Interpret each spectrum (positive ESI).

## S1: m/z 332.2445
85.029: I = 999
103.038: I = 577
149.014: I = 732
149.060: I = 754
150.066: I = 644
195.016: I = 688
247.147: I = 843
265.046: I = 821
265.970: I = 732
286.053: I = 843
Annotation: No confident formula. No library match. Eluted at 5.2 min.

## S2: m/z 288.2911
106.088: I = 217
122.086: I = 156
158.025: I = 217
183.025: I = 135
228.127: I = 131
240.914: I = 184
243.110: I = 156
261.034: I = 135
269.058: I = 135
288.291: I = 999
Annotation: Tentative composition C17H38NO2+. A better scan would help confirm this. Some main peaks are unassigned, so the spectrum may be mixed. Eluted at 6.6 min.

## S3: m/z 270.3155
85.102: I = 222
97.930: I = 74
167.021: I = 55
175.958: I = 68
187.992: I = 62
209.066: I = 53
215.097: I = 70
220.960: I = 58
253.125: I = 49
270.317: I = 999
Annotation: The ion is C18H40N+. Eluted at 9.1 min.

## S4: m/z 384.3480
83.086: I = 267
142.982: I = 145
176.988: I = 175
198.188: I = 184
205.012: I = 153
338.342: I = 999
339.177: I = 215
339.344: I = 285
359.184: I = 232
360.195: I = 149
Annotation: The ion is C23H46NO3+. Eluted at 10.8 min.

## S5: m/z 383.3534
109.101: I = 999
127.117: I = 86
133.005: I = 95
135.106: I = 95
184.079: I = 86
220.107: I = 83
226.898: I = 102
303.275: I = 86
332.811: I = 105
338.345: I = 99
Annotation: No confident formula. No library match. Eluted at 11.0 min.

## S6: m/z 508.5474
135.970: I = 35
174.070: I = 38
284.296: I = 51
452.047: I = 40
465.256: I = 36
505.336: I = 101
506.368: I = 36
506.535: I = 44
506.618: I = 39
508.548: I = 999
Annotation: Tentative composition C34H70NO+. A better scan would help confirm this. Eluted at 12.7 min.

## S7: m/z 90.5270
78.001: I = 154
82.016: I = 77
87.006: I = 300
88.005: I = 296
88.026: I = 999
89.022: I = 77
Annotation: No confident formula. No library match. Eluted at 13.4 min.

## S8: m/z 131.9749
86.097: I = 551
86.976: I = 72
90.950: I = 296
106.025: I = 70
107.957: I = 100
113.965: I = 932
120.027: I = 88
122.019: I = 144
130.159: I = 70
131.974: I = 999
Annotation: Reads as iron adduct ion (FeC2H6NO2+). Eluted at 13.9 min.

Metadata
Source: Mus musculus
Instrument: maXis
Sample: material: placenta
Study: CalTech murine model autism study
